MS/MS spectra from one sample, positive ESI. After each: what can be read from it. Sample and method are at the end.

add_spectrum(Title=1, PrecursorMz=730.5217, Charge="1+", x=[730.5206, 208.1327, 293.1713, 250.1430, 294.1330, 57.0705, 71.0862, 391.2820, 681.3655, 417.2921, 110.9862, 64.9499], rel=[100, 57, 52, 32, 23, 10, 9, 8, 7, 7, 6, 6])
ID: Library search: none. No confident formula. Small ions: 71.0862 C5H11+, 57.0705 C4H9+. Elutes at 10.2 min.

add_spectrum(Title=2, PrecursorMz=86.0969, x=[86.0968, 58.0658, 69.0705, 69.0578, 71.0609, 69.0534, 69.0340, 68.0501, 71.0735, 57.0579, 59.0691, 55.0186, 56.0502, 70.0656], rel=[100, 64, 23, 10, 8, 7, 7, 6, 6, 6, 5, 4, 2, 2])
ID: Ion C5H12N+, likely [M+H]+ of C5H11N; structure open. Class: Organonitrogen compounds. Elutes at 10.0 min.
Ranked candidates for C5H11N [M+H]+: pentan-3-imine, CCC(=N)CC: 6%; pentan-2-imine, CCCC(C)=N: 4%; other: 90%
Assigned peaks: m/z 86.0968 C5H12N+ precursor; m/z 69.0705 C5H9+ (NH3 lost); m/z 58.0658 C3H8N+ (C2H4 lost)

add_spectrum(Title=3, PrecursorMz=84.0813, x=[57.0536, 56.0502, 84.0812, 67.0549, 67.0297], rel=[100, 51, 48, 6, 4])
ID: Ion C5H10N+, likely [M+H]+ of C5H9N; structure open. Elutes at 10.5 min.

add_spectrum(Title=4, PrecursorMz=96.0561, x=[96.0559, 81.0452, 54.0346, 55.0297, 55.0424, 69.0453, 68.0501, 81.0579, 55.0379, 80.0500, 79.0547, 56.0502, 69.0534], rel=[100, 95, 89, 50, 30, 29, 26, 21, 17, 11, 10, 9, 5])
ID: Ion formula probably C4H6N3+. Elutes at 10.2 min.
Ranked candidates for C4H5N3 [M+H]+: 2-aminopyrimidine, Nc1ncccn1: 14%; other: 86%
Assigned peaks: m/z 96.0559 C4H6N3+ precursor; m/z 69.0453 C3H5N2+ (HCN lost); m/z 56.0502 C3H6N+ (CN2 lost); m/z 55.0297 C2H3N2+ (C2H3N lost); m/z 54.0346 C3H4N+ (CH2N2 lost)

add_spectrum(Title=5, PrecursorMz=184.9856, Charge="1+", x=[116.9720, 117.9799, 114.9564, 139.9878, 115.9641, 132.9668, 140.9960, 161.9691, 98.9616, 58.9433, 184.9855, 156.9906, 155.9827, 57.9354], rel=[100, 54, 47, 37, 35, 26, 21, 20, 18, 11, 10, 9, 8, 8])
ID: Likely inorganic or metal-containing ion. Elutes at 10.4 min.

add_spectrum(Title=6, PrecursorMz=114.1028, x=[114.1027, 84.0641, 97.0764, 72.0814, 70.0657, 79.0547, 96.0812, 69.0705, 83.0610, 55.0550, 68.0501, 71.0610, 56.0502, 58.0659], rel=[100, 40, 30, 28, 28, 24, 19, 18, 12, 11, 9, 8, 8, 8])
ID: The ion is C5H12N3+. Elutes at 10.2 min.
Assigned peaks: m/z 114.1027 C5H12N3+ precursor; m/z 97.0764 C5H9N2+ (NH3 lost); m/z 83.0610 C4H7N2+ (CH5N lost); m/z 72.0814 C4H10N+ (CH2N2 lost); m/z 71.0610 C3H7N2+ (C2H5N lost); m/z 70.0657 C4H8N+ (CH4N2 lost); m/z 68.0501 C4H6N+ (CH6N2 lost); m/z 58.0659 C3H8N+ (C2H4N2 lost); m/z 56.0502 C3H6N+ (C2H6N2 lost); m/z 55.0550 C4H7+ (CH5N3 lost)

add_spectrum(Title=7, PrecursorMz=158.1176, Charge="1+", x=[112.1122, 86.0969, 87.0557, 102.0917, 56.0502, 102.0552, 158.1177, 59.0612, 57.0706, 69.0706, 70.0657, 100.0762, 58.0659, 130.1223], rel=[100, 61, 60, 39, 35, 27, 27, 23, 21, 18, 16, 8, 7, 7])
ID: Ion C8H16NO2+, likely [M+H]+ of C8H15NO2; structure open. Elutes at 10.4 min.
Ranked candidates for C8H15NO2 [M+H]+: 2-(ethenylamino)-4-methylpentanoic acid, C=CNC(CC(C)C)C(=O)O: 13%; 2-methyl-4-(2-methylpropyl)-1,3-oxazolidin-5-one, CC(C)CC1NC(C)OC1=O: 4%; other: 83%
Assigned peaks: m/z 158.1177 C8H16NO2+ precursor; m/z 130.1223 C7H16NO+ (CO lost); m/z 112.1122 C7H14N+ (CH2O2 lost); m/z 102.0917 C5H12NO+ (C3H4O lost); m/z 102.0552 C4H8NO2+ (C4H8 lost); m/z 100.0762 C5H10NO+ (C3H6O lost); m/z 86.0969 C5H12N+ (C3H4O2 lost); m/z 70.0657 C4H8N+ (C4H8O2 lost); m/z 69.0706 C5H9+ (C3H7NO2 lost); m/z 58.0659 C3H8N+; m/z 57.0706 C4H9+; m/z 56.0502 C3H6N+

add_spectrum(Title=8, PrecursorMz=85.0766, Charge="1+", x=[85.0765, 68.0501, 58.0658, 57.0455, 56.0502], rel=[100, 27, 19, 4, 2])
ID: Ion C4H9N2+, likely [M+H]+ of C4H8N2; structure open. Elutes at 10.5 min.
Ranked candidates for C4H8N2 [M+H]+: 4-aminobutanenitrile, N#CCCCN: 11%; 2-methylpropane-1,3-diimine, CC(C=N)C=N: 4%; other: 85%
Assigned peaks: m/z 85.0765 C4H9N2+ precursor; m/z 68.0501 C4H6N+ (NH3 lost); m/z 58.0658 C3H8N+ (HCN lost); m/z 57.0455 C2H5N2+ (C2H4 lost); m/z 56.0502 C3H6N+ (CH3N lost)

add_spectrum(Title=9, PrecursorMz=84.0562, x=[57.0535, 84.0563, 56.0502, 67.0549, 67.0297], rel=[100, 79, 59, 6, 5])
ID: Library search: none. No confident formula. Small ions: 67.0549 C5H7+, 56.0502 C3H6N+. Elutes at 10.6 min.

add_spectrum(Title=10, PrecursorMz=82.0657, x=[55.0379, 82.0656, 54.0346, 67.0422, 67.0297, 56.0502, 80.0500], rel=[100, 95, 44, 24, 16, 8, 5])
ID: Ion C5H8N+, likely [M+H]+ of C5H7N; structure open. Elutes at 10.0 min.

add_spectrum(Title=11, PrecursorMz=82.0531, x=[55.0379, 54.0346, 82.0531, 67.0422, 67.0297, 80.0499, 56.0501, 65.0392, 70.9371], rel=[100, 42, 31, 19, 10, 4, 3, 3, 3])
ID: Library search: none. No confident formula. Small ions: 67.0297 C3H3N2+, 54.0346 C3H4N+. Elutes at 10.3 min.

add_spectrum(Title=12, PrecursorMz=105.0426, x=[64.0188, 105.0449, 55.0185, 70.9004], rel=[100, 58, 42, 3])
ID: Ion formula probably C6H5N2+. Elutes at 10.1 min.
Assigned peaks: m/z 105.0449 C6H5N2+ precursor; m/z 64.0188 C4H2N+ (C2H3N lost)

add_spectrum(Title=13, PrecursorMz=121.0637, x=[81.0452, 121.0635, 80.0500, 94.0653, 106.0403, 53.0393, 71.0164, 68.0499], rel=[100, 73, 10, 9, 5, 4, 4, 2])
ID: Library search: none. No confident formula. Small ions: 106.0403 C5H4N3+, 81.0452 C4H5N2+, 80.0500 C5H6N+. Elutes at 10.4 min.

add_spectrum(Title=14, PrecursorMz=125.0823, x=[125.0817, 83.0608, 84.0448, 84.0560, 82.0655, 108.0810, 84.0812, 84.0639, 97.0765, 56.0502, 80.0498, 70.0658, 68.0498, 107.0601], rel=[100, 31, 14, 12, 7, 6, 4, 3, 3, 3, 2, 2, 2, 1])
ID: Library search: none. No confident formula. Small ions: 108.0810 C7H10N+, 97.0765 C5H9N2+, 84.0812 C5H10N+, 84.0560 C3H6N3+, 84.0448 C4H6NO+, 83.0608 C4H7N2+, 82.0655 C5H8N+, 80.0498 C5H6N+, 70.0658 C4H8N+, 68.0498 C4H6N+, 56.0502 C3H6N+. Possible markers: 84.0448 (glutamate or glutamine fragment). Elutes at 10.1 min.

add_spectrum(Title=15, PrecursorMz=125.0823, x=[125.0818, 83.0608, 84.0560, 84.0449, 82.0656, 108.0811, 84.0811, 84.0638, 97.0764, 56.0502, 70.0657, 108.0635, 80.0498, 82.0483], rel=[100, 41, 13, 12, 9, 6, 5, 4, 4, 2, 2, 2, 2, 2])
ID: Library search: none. No confident formula. Small ions: 108.0811 C7H10N+, 97.0764 C5H9N2+, 84.0811 C5H10N+, 84.0560 C3H6N3+, 84.0449 C4H6NO+, 83.0608 C4H7N2+, 82.0656 C5H8N+, 70.0657 C4H8N+, 56.0502 C3H6N+. Possible markers: 84.0449 (glutamate or glutamine fragment). Elutes at 10.3 min.

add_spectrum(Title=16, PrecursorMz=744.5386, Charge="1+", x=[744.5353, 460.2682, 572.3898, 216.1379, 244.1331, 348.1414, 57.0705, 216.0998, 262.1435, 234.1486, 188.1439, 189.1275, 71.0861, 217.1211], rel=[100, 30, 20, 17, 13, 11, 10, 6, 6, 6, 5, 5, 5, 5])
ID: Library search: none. No confident formula. Small ions: 71.0861 C5H11+, 57.0705 C4H9+. Elutes at 10.3 min.

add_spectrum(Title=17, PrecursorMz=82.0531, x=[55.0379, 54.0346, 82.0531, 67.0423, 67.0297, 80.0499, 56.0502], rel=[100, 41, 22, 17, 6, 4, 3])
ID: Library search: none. No confident formula. Small ions: 67.0297 C3H3N2+, 54.0346 C3H4N+. Elutes at 10.4 min.

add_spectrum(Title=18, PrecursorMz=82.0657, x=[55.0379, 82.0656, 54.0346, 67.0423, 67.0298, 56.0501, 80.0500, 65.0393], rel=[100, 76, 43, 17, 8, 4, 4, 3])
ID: Ion C5H8N+, likely [M+H]+ of C5H7N; structure open. Elutes at 10.6 min.

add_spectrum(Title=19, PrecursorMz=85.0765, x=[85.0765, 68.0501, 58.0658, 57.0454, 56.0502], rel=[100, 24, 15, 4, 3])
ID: Ion C4H9N2+, likely [M+H]+ of C4H8N2; structure open. Elutes at 10.1 min.
Ranked candidates for C4H8N2 [M+H]+: 4-aminobutanenitrile, N#CCCCN: 11%; 2-methylpropane-1,3-diimine, CC(C=N)C=N: 4%; other: 85%
Assigned peaks: m/z 85.0765 C4H9N2+ precursor; m/z 68.0501 C4H6N+ (NH3 lost); m/z 58.0658 C3H8N+ (HCN lost); m/z 57.0454 C2H5N2+ (C2H4 lost); m/z 56.0502 C3H6N+ (CH3N lost)

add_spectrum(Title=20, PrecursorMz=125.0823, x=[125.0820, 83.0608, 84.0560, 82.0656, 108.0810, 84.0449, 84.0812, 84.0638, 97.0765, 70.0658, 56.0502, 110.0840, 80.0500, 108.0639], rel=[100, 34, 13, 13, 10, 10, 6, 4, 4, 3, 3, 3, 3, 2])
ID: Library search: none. Formula candidates: C5H9N4+ 0.61. The first would be C5H8N4 as [M+H]+. If C5H9N4+: assigned ions: 84.0560 C3H6N3+, 83.0608 C4H7N2+, 70.0658 C4H8N+, 56.0502 C3H6N+. Elutes at 10.5 min.

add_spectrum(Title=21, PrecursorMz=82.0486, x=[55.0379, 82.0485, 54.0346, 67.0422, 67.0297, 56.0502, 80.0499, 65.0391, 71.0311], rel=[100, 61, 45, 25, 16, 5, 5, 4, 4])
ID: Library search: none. No confident formula. Mass differences fit HCN to 55.0379. Elutes at 10.2 min.

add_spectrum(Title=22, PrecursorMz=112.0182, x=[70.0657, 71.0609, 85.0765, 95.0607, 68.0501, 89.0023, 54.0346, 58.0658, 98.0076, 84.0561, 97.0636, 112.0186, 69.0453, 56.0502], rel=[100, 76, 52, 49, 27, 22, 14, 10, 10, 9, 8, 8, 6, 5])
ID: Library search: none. No confident formula. Elutes at 10.3 min.

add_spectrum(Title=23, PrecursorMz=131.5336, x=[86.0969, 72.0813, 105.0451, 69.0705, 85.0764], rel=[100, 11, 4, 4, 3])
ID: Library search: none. No confident formula. Elutes at 10.2 min.

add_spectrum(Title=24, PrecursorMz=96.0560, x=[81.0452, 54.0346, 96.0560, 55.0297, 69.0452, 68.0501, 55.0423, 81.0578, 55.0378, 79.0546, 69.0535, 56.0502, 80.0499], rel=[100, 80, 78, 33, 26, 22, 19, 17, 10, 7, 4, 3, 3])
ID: Ion formula probably C4H6N3+. Elutes at 10.4 min.
Ranked candidates for C4H5N3 [M+H]+: 2-aminopyrimidine, Nc1ncccn1: 14%; other: 86%
Assigned peaks: m/z 96.0560 C4H6N3+ precursor; m/z 69.0452 C3H5N2+ (HCN lost); m/z 55.0297 C2H3N2+ (C2H3N lost); m/z 54.0346 C3H4N+ (CH2N2 lost)

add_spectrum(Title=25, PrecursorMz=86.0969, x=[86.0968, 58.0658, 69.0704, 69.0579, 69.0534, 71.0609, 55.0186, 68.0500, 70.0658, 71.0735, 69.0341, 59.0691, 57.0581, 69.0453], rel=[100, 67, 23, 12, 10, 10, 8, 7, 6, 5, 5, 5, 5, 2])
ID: Ion C5H12N+, likely [M+H]+ of C5H11N; structure open. Elutes at 10.4 min.
Ranked candidates for C5H11N [M+H]+: pentan-3-imine, CCC(=N)CC: 6%; pentan-2-imine, CCCC(C)=N: 4%; other: 90%
Assigned peaks: m/z 86.0968 C5H12N+ precursor; m/z 70.0658 C4H8N+ (CH4 lost); m/z 69.0704 C5H9+ (NH3 lost); m/z 58.0658 C3H8N+ (C2H4 lost)

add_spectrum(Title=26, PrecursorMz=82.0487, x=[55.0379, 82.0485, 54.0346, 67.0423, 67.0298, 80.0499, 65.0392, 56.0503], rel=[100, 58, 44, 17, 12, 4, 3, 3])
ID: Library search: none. No confident formula. Mass differences fit HCN to 55.0379. Elutes at 10.6 min.

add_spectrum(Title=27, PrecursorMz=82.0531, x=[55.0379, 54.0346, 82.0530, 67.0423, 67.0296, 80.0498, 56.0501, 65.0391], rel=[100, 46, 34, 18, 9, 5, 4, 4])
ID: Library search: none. No confident formula. Small ions: 67.0296 C3H3N2+, 54.0346 C3H4N+. Elutes at 10.1 min.

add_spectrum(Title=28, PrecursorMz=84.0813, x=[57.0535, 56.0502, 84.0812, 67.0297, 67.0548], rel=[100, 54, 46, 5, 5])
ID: Ion C5H10N+, likely [M+H]+ of C5H9N; structure open. Elutes at 10.3 min.

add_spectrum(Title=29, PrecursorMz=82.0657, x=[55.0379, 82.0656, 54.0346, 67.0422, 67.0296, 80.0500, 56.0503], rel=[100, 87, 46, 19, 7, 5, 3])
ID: Ion C5H8N+, likely [M+H]+ of C5H7N; structure open. Elutes at 10.4 min.

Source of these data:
Instrument: Q Exactive Plus
Extract: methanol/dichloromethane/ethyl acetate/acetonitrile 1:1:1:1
State: FL
Setting: city: Saint Petersburg
Method: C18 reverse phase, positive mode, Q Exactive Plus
Material: backyard soil
Study: Universtiy of Oklahoma USA soils 2019
Accession: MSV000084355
